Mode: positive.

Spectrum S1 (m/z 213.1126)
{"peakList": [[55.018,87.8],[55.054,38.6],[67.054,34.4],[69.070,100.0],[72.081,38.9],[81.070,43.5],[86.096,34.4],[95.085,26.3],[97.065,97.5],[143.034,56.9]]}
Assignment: Neutral losses: C5H8O4 to 81.070, C6H10O4 to 67.054. Fragments with one fitting formula: 143.034 C6H7O4+, 97.065 C6H9O+, 95.085 C7H11+, 81.070 C6H9+, 72.081 C4H10N+, 69.070 C5H9+, 67.054 C5H7+, 55.054 C4H7+, 55.018 C3H3O+. No confident formula. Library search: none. Retention time: 4.6 min.

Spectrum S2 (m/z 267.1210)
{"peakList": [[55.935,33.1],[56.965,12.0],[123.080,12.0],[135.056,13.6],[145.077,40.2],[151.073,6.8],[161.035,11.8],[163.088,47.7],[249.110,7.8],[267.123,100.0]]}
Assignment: Neutral losses: H2O to 249.110. Fragments with one fitting formula: 123.080 C8H11O+. No confident formula. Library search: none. Retention time: 4.7 min.

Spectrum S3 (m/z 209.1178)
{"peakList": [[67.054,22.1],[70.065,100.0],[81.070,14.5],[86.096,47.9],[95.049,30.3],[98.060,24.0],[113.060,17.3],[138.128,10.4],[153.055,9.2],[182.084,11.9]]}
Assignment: Fragments with one fitting formula: 153.055 C8H9O3+, 113.060 C6H9O2+, 95.049 C6H7O+, 86.096 C5H12N+, 81.070 C6H9+, 70.065 C4H8N+, 67.054 C5H7+. No confident formula. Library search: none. Retention time: 4.7 min.

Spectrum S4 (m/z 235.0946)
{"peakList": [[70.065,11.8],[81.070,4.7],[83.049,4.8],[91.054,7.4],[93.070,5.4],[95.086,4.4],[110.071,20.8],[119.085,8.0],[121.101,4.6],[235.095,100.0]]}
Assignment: Fragments with one fitting formula: 121.101 C9H13+, 119.085 C9H11+, 110.071 C5H8N3+, 95.086 C7H11+, 93.070 C7H9+, 91.054 C7H7+, 83.049 C5H7O+, 81.070 C6H9+, 70.065 C4H8N+. Tentative formulas, best first: C9H11N6O2+, score 0.33. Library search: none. Retention time: 4.8 min.

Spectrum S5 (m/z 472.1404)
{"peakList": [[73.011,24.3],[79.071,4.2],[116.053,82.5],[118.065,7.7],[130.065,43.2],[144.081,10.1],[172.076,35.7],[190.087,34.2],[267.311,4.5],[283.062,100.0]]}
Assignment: Fragments with one fitting formula: 144.081 C10H10N+, 130.065 C9H8N+, 118.065 C8H8N+. No confident formula. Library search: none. Retention time: 4.8 min.

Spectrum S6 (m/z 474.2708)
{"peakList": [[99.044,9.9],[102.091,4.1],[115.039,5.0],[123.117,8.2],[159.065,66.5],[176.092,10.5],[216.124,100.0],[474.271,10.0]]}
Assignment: Tentative formulas, best first: C23H40NO9+, score 0.85. Top candidate: [M+NH4]+ of C23H36O9. Assuming C23H40NO9+: main product ions: 216.124 C10H18NO4+, 176.092 C7H14NO4+, 159.065 C7H11O4+, 123.117 C9H15+, 115.039 C5H7O3+, 99.044 C5H7O2+. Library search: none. Retention time: 4.8 min.

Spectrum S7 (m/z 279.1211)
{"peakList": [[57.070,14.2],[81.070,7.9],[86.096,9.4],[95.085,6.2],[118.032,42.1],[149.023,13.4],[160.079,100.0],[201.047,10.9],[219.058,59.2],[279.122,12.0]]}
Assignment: Fragments with one fitting formula: 95.085 C7H11+, 86.096 C5H12N+, 81.070 C6H9+, 57.070 C4H9+. No confident formula. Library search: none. Retention time: 5.0 min.

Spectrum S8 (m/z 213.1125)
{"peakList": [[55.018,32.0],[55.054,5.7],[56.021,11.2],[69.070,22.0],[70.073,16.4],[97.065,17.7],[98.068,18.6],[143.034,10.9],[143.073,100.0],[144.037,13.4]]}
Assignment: C11H17O4+; most likely C11H16O4 as [M+H]+. No structure assigned. Some main peaks are unassigned, so the spectrum may be mixed. Retention time: 5.0 min.

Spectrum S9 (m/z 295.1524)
{"peakList": [[79.054,4.1,"C6H7+"],[81.069,10.1,"C6H9+"],[93.069,5.2,"C7H9+"],[105.070,4.0,"C8H9+"],[161.132,7.7,"C12H17+"],[179.082,4.3],[179.104,10.5,"C9H16NaO2+"],[197.092,16.2],[215.972,8.7],[295.152,100.0,"precursor"]]}
Assignment: Tentative composition C14H24NaO5+. Another ion of the same compound would help confirm this. Confidence 0.80. Retention time: 5.1 min.

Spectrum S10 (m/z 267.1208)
{"peakList": [[55.934,32.8],[69.070,50.7,"C5H9+"],[97.064,11.3,"C6H9O+"],[125.096,15.9,"C8H13O+"],[129.091,53.5,"C7H13O2+"],[139.036,49.7,"C5H8NaO3+"],[151.073,27.9,"C7H12NaO2+"],[191.104,15.4,"C10H16NaO2+"],[235.094,9.4,"C11H16NaO4+"],[267.121,100.0,"precursor"]]}
Assignment: Tentative composition C12H20NaO5+. Confidence 0.61. Retention time: 5.2 min.

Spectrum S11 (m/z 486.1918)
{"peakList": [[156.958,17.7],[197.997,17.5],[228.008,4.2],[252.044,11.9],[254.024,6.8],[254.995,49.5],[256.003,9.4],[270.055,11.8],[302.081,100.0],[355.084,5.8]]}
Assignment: Tentative formulas, best first: C21H32N3O8S+, score 0.28. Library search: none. Retention time: 5.3 min.

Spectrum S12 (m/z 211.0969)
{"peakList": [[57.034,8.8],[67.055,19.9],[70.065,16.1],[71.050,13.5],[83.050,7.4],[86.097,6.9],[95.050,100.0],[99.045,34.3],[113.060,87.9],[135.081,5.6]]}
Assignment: Fragments with one fitting formula: 95.050 C6H7O+, 83.050 C5H7O+, 71.050 C4H7O+, 70.065 C4H8N+, 67.055 C5H7+, 57.034 C3H5O+. No confident formula. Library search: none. Retention time: 5.3 min.

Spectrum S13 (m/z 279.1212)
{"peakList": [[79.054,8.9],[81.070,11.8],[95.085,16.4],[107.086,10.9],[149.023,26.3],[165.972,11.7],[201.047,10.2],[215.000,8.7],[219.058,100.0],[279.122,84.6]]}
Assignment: Fragments with one fitting formula: 107.086 C8H11+, 95.085 C7H11+, 81.070 C6H9+, 79.054 C6H7+. No confident formula. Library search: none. Retention time: 5.4 min.

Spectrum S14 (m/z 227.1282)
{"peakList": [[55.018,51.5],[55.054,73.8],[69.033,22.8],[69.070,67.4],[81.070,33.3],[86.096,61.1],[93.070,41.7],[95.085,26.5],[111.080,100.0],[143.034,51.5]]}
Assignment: Neutral losses: C5H8O4 to 95.085, C6H10O4 to 81.070. Fragments with one fitting formula: 143.034 C6H7O4+, 111.080 C7H11O+, 95.085 C7H11+, 93.070 C7H9+, 86.096 C5H12N+, 81.070 C6H9+, 69.070 C5H9+, 69.033 C4H5O+, 55.054 C4H7+, 55.018 C3H3O+. No confident formula. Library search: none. Retention time: 5.4 min.

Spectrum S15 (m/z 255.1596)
{"peakList": [[57.070,100.0,"C4H9+"],[58.073,35.3],[79.054,4.9,"C6H7+"],[81.070,4.9,"C6H9+"],[85.065,10.7,"C5H9O+"],[88.076,5.3],[94.073,5.5],[106.065,6.4],[107.068,5.2],[172.106,4.9]]}
Assignment: Tentative composition C14H23O4+. Confidence 0.81. Retention time: 5.5 min.
Possible structures for C14H22O4 [M+H]+ (probability): 5,6-dihydroxy-2,2,9,9-tetramethyldeca-4,6-diene-3,8-dione, CC(C)(C)C(=O)C=C(O)C(O)=CC(=O)C(C)(C)C: 0.17; something else: 0.83

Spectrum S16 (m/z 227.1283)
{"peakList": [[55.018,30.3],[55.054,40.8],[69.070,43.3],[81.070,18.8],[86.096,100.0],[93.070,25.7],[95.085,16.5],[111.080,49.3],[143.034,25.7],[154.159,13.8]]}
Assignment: Neutral losses: C5H8O4 to 95.085, C6H10O4 to 81.070. Fragments with one fitting formula: 143.034 C6H7O4+, 111.080 C7H11O+, 95.085 C7H11+, 93.070 C7H9+, 86.096 C5H12N+, 81.070 C6H9+, 69.070 C5H9+, 55.054 C4H7+, 55.018 C3H3O+. No confident formula. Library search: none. Retention time: 5.5 min.

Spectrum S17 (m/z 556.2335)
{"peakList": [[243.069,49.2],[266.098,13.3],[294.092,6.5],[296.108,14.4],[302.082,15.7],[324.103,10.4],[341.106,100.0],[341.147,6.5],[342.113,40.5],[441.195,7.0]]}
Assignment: Tentative formulas, best first: C25H38N3O9S+, score 0.13. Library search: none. Retention time: 5.6 min.

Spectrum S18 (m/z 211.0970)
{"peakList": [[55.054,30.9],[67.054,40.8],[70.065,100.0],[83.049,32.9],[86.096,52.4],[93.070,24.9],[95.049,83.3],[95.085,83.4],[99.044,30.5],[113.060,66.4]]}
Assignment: Fragments with one fitting formula: 113.060 C6H9O2+, 99.044 C5H7O2+, 95.085 C7H11+, 95.049 C6H7O+, 93.070 C7H9+, 83.049 C5H7O+, 70.065 C4H8N+, 67.054 C5H7+, 55.054 C4H7+. No confident formula. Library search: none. Retention time: 5.6 min.

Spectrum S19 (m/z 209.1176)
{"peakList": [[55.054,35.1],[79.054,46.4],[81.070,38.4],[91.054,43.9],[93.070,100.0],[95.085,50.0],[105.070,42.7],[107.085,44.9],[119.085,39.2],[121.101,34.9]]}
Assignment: Fragments with one fitting formula: 121.101 C9H13+, 119.085 C9H11+, 107.085 C8H11+, 105.070 C8H9+, 95.085 C7H11+, 93.070 C7H9+, 91.054 C7H7+, 81.070 C6H9+, 79.054 C6H7+, 55.054 C4H7+. No confident formula. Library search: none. Retention time: 6.0 min.

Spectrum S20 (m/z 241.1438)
{"peakList": [[55.018,36.5,"C3H3O+"],[55.054,100.0,"C4H7+"],[67.054,42.9,"C5H7+"],[79.054,38.0,"C6H7+"],[81.070,59.3,"C6H9+"],[95.085,30.0,"C7H11+"],[97.101,33.8,"C7H13+"],[107.085,52.1,"C8H11+"],[125.096,30.4,"C8H13O+"],[143.034,31.1,"C6H7O4+"]]}
Assignment: C13H21O4+; most likely C13H20O4 as [M+H]+. No structure assigned. Confidence 0.87. Retention time: 6.0 min.

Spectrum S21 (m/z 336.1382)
{"peakList": [[85.076,19.1,"C4H9N2+"],[100.022,14.6,"C4H6NS+"],[100.076,20.3,"C5H10NO+"],[121.028,100.0,"C7H5O2+"],[132.048,16.2,"C5H10NOS+"],[157.079,15.4,"C7H13N2S+"],[164.071,15.7,"C9H10NO2+"],[173.075,76.3,"C7H13N2OS+"],[199.090,87.2,"C9H15N2OS+"],[216.117,23.4,"C9H18N3OS+"]]}
Assignment: [M+H]+ of C16H21N3O3S; a weak lead is Spoxazomicin A, CC(=O)NCC1CSC(C2COC(c3ccccc3O)=N2)N1C or something close to it. Confidence 0.52. Retention time: 6.1 min.
Possible structures for C16H21N3O3S [M+H]+ (probability): Spoxazomicin A, CC(=O)NCC1CSC(C2COC(c3ccccc3O)=N2)N1C: 0.42; something else: 0.58

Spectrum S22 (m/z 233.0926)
{"peakList": [[81.070,9.6,"C6H9+"],[91.054,7.6,"C7H7+"],[105.070,7.1,"C8H9+"],[119.085,6.4,"C9H11+"],[145.102,8.4],[159.055,10.5,"C9H7N2O+"],[159.117,6.9],[187.051,22.5,"C10H7N2O2+"],[205.061,50.0,"C10H9N2O3+"],[233.093,100.0,"precursor"]]}
Assignment: [M+H]+ of C12H12N2O3; best candidate, uncertain: nalidixic acid, CCn1cc(C(=O)O)c(=O)c2ccc(C)nc21. Confidence 0.61. Retention time: 6.1 min.
Possible structures for C12H12N2O3 [M+H]+ (probability): nalidixic acid, CCn1cc(C(=O)O)c(=O)c2ccc(C)nc21: 0.61; something else: 0.39

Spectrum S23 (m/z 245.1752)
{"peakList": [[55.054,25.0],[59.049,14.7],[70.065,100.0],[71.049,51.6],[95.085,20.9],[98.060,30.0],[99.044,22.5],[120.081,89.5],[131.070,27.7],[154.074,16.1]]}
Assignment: Fragments with one fitting formula: 131.070 C6H11O3+, 120.081 C8H10N+, 99.044 C5H7O2+, 95.085 C7H11+, 71.049 C4H7O+, 70.065 C4H8N+, 59.049 C3H7O+, 55.054 C4H7+. No confident formula. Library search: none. Retention time: 6.1 min.

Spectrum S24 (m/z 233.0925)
{"peakList": [[159.055,12.0,"C9H7N2O+"],[187.050,26.4,"C10H7N2O2+"],[205.061,49.5,"C10H9N2O3+"],[215.082,4.5,"C12H11N2O2+"],[233.092,100.0,"precursor"]]}
Assignment: [M+H]+ of C12H12N2O3; best candidate, uncertain: nalidixic acid, CCn1cc(C(=O)O)c(=O)c2ccc(C)nc21. Confidence 0.66. Retention time: 6.2 min.
Possible structures for C12H12N2O3 [M+H]+ (probability): nalidixic acid, CCn1cc(C(=O)O)c(=O)c2ccc(C)nc21: 0.66; something else: 0.34

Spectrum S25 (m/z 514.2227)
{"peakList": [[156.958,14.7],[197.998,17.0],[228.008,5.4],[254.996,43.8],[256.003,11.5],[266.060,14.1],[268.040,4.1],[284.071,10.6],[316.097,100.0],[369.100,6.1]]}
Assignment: Tentative formulas, best first: C23H36N3O8S+, score 0.19. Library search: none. Retention time: 6.4 min.

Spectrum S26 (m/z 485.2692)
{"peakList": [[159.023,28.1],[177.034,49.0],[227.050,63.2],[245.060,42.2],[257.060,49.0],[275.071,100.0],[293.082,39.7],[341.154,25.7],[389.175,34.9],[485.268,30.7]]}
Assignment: Tentative formulas, best first: C32H37O4+, score 0.76. Assuming C32H37O4+: peaks explained: 389.175 C25H25O4+, 341.154 C24H21O2+, 293.082 C18H13O4+, 275.071 C18H11O3+, 245.060 C17H9O2+. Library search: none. Retention time: 6.4 min.

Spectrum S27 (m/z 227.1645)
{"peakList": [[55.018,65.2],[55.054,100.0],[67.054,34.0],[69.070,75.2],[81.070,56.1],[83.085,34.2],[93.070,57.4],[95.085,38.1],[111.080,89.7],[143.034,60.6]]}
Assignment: Fragments with one fitting formula: 111.080 C7H11O+, 95.085 C7H11+, 93.070 C7H9+, 83.085 C6H11+, 81.070 C6H9+, 69.070 C5H9+, 67.054 C5H7+, 55.054 C4H7+, 55.018 C3H3O+. No confident formula. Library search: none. Retention time: 6.4 min.

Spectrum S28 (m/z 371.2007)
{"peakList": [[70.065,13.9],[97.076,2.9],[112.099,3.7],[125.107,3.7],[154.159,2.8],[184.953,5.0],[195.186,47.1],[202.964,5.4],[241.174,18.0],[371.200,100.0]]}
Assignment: Fragments with one fitting formula: 154.159 C10H20N+, 125.107 C7H13N2+, 97.076 C5H9N2+, 70.065 C4H8N+. Tentative formulas, best first: C18H31N2O4S+, score 0.17. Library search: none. Retention time: 6.4 min.

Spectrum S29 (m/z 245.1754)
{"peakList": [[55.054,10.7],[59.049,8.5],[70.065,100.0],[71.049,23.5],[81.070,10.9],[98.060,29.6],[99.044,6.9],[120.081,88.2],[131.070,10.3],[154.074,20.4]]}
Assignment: Fragments with one fitting formula: 131.070 C6H11O3+, 120.081 C8H10N+, 99.044 C5H7O2+, 81.070 C6H9+, 71.049 C4H7O+, 70.065 C4H8N+, 59.049 C3H7O+, 55.054 C4H7+. No confident formula. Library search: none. Retention time: 6.4 min.

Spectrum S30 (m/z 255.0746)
{"peakList": [[55.054,19.5,"C4H7+"],[57.070,18.2,"C4H9+"],[67.054,16.6,"C5H7+"],[79.054,11.0,"C6H7+"],[81.070,19.8,"C6H9+"],[93.070,16.2,"C7H9+"],[95.085,15.2],[121.101,21.3],[182.995,18.2],[255.075,100.0,"precursor"]]}
Assignment: Composition C12H12N2NaO3+; not identified further. Another ion of the same compound would help confirm this. Confidence 0.98. Retention time: 6.5 min.

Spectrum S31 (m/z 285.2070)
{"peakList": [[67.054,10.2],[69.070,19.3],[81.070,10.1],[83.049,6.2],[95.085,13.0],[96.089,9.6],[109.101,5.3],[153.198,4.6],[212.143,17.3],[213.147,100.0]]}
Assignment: Tentative composition C16H29O4+. Retention time: 6.5 min.

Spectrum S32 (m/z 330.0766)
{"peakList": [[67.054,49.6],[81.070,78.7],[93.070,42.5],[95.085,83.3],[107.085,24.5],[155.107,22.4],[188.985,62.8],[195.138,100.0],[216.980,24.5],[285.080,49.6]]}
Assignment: Fragments with one fitting formula: 155.107 C9H15O2+, 107.085 C8H11+, 95.085 C7H11+, 93.070 C7H9+, 81.070 C6H9+, 67.054 C5H7+. No confident formula. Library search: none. Retention time: 6.5 min.

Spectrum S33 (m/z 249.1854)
{"peakList": [[67.054,84.7,"C5H7+"],[81.070,81.3,"C6H9+"],[91.054,62.3,"C7H7+"],[93.070,93.8,"C7H9+"],[95.085,92.7,"C7H11+"],[105.070,100.0,"C8H9+"],[107.085,69.8,"C8H11+"],[119.085,78.7,"C9H11+"],[133.101,64.1,"C10H13+"],[249.185,73.5,"precursor"]]}
Assignment: Composition C16H25O2+; not identified further. A better scan would help confirm this. Confidence 0.98. Retention time: 6.5 min.

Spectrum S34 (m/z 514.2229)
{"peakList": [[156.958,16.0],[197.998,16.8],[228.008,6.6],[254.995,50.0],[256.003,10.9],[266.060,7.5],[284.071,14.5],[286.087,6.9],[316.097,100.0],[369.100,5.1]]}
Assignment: Tentative formulas, best first: C23H36N3O8S+, score 0.23. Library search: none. Retention time: 6.6 min.

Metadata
Species: Streptomyces coelicolor
Acquired on: Orbitrap ID-X
Preparation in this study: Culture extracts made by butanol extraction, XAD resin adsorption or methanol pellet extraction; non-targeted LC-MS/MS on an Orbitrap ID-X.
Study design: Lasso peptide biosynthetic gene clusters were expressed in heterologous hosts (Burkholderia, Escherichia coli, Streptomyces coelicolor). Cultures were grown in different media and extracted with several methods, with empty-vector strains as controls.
Run details: extract: ethyl acetate; method: Orbitrap ID-X LC-MS/MS
Project: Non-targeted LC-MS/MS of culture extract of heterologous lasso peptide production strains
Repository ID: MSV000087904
